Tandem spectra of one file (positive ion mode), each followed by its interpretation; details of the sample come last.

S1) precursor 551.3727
57.0704|7 "C4H9+",184.9799|2,205.0860|2,217.1236|2,233.1536|83 "C15H21O2+",257.1170|14 "C16H17O3+",289.1439|4,313.1797|22 "C20H25O3+",463.2844|100 "C30H39O4+ loss of C5H12O",495.3105|5 "C31H43O5+ loss of C4H8",519.3460|17 "C34H47O4+ loss of CH4O"
Best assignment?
Ion C35H51O5+, likely [M+H]+ of C35H50O5; structure open. (p = 0.71). Elutes at 9.0 min.

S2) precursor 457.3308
57.0704|100 "C4H9+",317.2105|7 "C20H29O3+",372.2659|10 "C24H36O3+•",373.2742|7 "C24H37O3+ loss of C5H8O",401.2697|11 "C25H37O4+ loss of C4H8",457.3337|3 "C29H45O4+ precursor"
What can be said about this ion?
Best ion formula, uncertain: C29H45O4+. This scan alone may not settle the call. (p = 0.77). Elutes at 8.3 min.

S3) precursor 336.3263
55.0548|21 "C4H7+",57.0704|24 "C4H9+",64.9778|19,67.0546|35 "C5H7+",69.0703|61 "C5H9+",81.0701|73 "C6H9+",83.0857|54 "C6H11+",95.0856|85 "C7H11+",97.1012|36 "C7H13+",100.0757|22 "C5H10NO+",109.1014|51 "C8H13+",121.1014|28 "C9H13+",123.1168|28 "C9H15+",133.1012|23 "C10H13+",147.1171|20 "C11H15+",301.2889|41 "C22H37+ loss of H2O + NH3",319.3001|100 "C22H39O+ loss of NH3",336.3278|71 "C22H42NO+ precursor"
Best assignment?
A weak lead: FA 22:2 amide, C22H41NO, [M+H]+. (p = 0.91). Elutes at 8.0 min.

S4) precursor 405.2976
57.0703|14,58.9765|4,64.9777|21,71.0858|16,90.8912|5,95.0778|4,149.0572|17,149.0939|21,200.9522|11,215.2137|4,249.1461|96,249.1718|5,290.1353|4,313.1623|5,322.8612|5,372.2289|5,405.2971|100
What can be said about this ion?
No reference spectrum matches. No confident formula. Low-mass fragments fit 71.0858 C5H11+, 57.0703 C4H9+. Elutes at 8.9 min.

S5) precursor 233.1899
57.0703|2 "C4H9+",133.1009|1 "C10H13+",217.1228|1,217.1586|13 "C15H21O+ loss of CH4",233.1900|100 "C16H25O+ precursor"
What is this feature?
Ion C16H25O+, likely [M+H]+ of C16H24O; structure open. (p = 0.76). Elutes at 9.2 min.

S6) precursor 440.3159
204.0471|2,217.7883|2,257.3058|2,296.3178|2,366.2426|11 "C24H32NO2+ loss of C4H10O",367.2503|5,368.2610|3,384.2552|2,408.2902|4 "C27H38NO2+ loss of CH4O",423.3129|73 "C28H41NO2+•",440.3162|100 "C28H42NO3+ precursor"
What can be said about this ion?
Ion C28H42NO3+, likely [M+H]+ of C28H41NO3; structure open. (p = 0.71). Elutes at 8.9 min.

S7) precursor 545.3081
57.0704|49 "C4H9+",135.0441|2,137.0596|7 "C8H9O2+",190.0965|7,193.1218|12 "C12H17O2+",221.1183|3,231.0989|10 "C12H16NaO3+",249.1854|5 "C16H25O2+",277.1796|5 "C17H25O3+",319.1882|4,383.2198|3,401.2299|100 "C22H34NaO5+",485.2873|24 "C27H42NaO6+ loss of C2H4O2",545.3102|8 "C29H46NaO8+ precursor"
Annotation?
Ion C29H46NaO8+, likely [M+Na]+ of C29H46O8; structure open. (p = 0.87). Elutes at 8.4 min.

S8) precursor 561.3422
57.0704|34 "C4H9+",71.0926|6,169.0860|41 "C9H13O3+",193.1221|100 "C12H17O2+",301.1798|9 "C19H25O3+",303.1577|9,315.1959|9 "C20H27O3+",317.1758|15 "C19H25O4+",374.7872|8
What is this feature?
Ion C32H49O8+, likely [M+H]+ of C32H48O8; structure open. (p = 0.85). Elutes at 7.9 min.

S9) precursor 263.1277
53.0378|3 "C4H5+",57.0704|23 "C4H9+",82.8893|3,89.8875|4,143.8828|5,171.1169|5 "C13H15+ loss of C2H4O4",174.8288|4,179.1482|4,189.0549|27 "C11H9O3+ loss of C4H10O",189.1267|8 "C13H17O+ loss of C2H2O3",207.0650|9 "C11H11O4+ loss of C4H8",217.1221|13 "C14H17O2+ loss of CH2O2",222.1823|5,235.7639|5,245.1170|14 "C15H17O3+ loss of H2O",256.2796|4,263.1279|100 "C15H19O4+ precursor"
What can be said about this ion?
Ion C15H19O4+, likely [M+H]+ of C15H18O4; structure open. (p = 0.90). Elutes at 8.4 min.

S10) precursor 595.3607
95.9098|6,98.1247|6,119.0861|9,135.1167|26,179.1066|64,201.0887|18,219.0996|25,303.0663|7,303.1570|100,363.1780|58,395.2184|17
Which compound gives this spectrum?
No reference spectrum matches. Ranked ion formulas (unconfirmed): C34H52NaO7+ 0.34. Low-mass fragments fit 135.1167 C10H15+, 119.0861 C9H11+. Elutes at 9.3 min.

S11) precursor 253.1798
57.0704|7 "C4H9+",83.0492|15 "C5H7O+",91.8942|4,120.1553|5,177.1276|7 "C12H17O+ loss of C3H8O2",184.8878|7,193.1586|15 "C13H21O+ loss of C2H4O2",235.1703|12 "C15H23O2+ loss of H2O",253.1800|100 "C15H25O3+ precursor"
Identity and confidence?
Ion C15H25O3+, likely [M+H]+ of C15H24O3; structure open. (p = 0.87). Elutes at 8.5 min.

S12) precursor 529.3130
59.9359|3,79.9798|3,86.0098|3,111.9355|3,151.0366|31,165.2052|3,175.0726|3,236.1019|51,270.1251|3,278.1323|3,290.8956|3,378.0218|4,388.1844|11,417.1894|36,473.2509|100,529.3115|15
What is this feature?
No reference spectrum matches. Ranked ion formulas (unconfirmed): C29H46NaO7+ 0.46. Neutral losses: C4H8 to 473.2509. Elutes at 8.6 min.

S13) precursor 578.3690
57.0704|26 "C4H9+",169.0860|37 "C9H13O3+",193.1223|100 "C12H17O2+",211.0965|9 "C11H15O4+",221.1533|6 "C14H21O2+",231.1734|2,237.1492|2,261.1133|3,273.1848|4 "C18H25O2+",281.1529|3,289.1798|3,301.1800|6 "C19H25O3+",303.1595|11 "C18H23O4+",315.1958|5 "C20H27O3+",317.1740|13 "C19H25O4+",341.2117|6 "C22H29O3+",343.2283|4,403.2493|3
Best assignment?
Ion C32H52NO8+, likely [M+NH4]+ of C32H48O8; structure open. (p = 0.80). Elutes at 7.9 min.

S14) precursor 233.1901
54.0684|2,57.0704|2 "C4H9+",59.8873|2,60.9168|2,216.9370|3,217.1594|12 "C15H21O+ loss of CH4",233.1898|100 "C16H25O+ precursor"
What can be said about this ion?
Best ion formula, uncertain: C16H25O+. (p = 0.88). Elutes at 8.5 min.

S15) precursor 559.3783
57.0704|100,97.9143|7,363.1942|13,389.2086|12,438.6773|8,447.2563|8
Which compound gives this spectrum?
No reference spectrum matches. Ranked ion formulas (unconfirmed): C37H51O4+ 0.26. Low-mass fragments fit 57.0704 C4H9+. Elutes at 9.4 min.

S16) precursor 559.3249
57.0704|5 "C4H9+",127.0759|2,137.0601|2,193.1225|3,245.1153|3,271.1673|3,289.1777|27 "C16H26NaO3+",373.2350|8 "C21H34NaO4+",415.2458|100 "C23H36NaO5+",499.3034|38 "C28H44NaO6+ loss of C2H4O2",559.3226|9 "C30H48NaO8+ precursor"
Annotation?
Ion C30H48NaO8+, likely [M+Na]+ of C30H48O8; structure open. (p = 0.83). Elutes at 8.0 min.

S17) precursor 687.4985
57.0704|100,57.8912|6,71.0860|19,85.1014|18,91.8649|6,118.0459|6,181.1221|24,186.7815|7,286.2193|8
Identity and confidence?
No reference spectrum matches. Ranked ion formulas (unconfirmed): C45H67O5+ 0.51; C37H71N2O7S+ 0.21. Top candidate: [M+H]+ of C45H66O5. Under C45H67O5+: assigned ions: 181.1221 C11H17O2+, 85.1014 C6H13+, 71.0860 C5H11+, 57.0704 C4H9+. Elutes at 9.4 min.

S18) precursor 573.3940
57.0704|100 "C4H9+",109.1013|7 "C8H13+",111.0213|5,139.1124|8 "C9H15O+",167.1073|12 "C10H15O2+",276.7433|5,312.0885|6,335.2000|7 "C23H27O2+",431.2570|11 "C29H35O3+",433.2722|7 "C29H37O3+",487.3189|23
What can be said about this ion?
Best ion formula, uncertain: C38H53O4+. (p = 0.61). Elutes at 9.5 min.

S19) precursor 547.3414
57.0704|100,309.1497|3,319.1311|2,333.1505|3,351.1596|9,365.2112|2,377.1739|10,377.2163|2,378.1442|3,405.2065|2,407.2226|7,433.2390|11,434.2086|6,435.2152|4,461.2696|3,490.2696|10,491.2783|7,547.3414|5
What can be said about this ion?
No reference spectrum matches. Ranked ion formulas (unconfirmed): C35H47O5+ 0.80. Under C35H47O5+: fragment formulas: 491.2783 C31H39O5+, 433.2390 C28H33O4+, 407.2226 C26H31O4+, 377.1739 C24H25O4+, 351.1596 C22H23O4+, 57.0704 C4H9+. Elutes at 8.8 min.

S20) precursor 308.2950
55.0548|35 "C4H7+",57.0704|29 "C4H9+",67.0546|36 "C5H7+",69.0703|65 "C5H9+",81.0701|91 "C6H9+",83.0858|60 "C6H11+",93.0700|22 "C7H9+",95.0857|91 "C7H11+",97.1013|58 "C7H13+",107.0854|24 "C8H11+",109.1013|57 "C8H13+",121.1011|24 "C9H13+",123.1167|37 "C9H15+",133.1011|24 "C10H13+",135.1168|28 "C10H15+",273.2575|63 "C20H33+ loss of H2O + NH3",291.2686|100 "C20H35O+ loss of NH3",308.2951|98 "C20H38NO+ precursor"
Best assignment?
Ion C20H38NO+, likely [M+H]+ of C20H37NO; structure open. (p = 0.87). Elutes at 8.1 min.

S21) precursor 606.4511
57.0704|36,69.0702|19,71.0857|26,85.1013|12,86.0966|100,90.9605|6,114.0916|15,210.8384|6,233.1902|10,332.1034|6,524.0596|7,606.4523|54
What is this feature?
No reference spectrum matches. Ranked ion formulas (unconfirmed): C39H60NO4+ 0.65; C32H65NO7P+ 0.09. Under C39H60NO4+: fragments: 233.1902 C16H25O+, 114.0916 C6H12NO+, 86.0966 C5H12N+, 85.1013 C6H13+, 71.0857 C5H11+, 69.0702 C5H9+, 57.0704 C4H9+. Elutes at 8.9 min.

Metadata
Source given for the study: environmental samples
Mass spectrometer: Q Exactive
Preparation in this study: Extraction in 7:3 MeOH:water (bulk) or 9:1 ethanol:water (swabs), Oasis HLB SPE, Vanquish UHPLC Kinetex C18, Q Exactive positive-mode DDA.
Study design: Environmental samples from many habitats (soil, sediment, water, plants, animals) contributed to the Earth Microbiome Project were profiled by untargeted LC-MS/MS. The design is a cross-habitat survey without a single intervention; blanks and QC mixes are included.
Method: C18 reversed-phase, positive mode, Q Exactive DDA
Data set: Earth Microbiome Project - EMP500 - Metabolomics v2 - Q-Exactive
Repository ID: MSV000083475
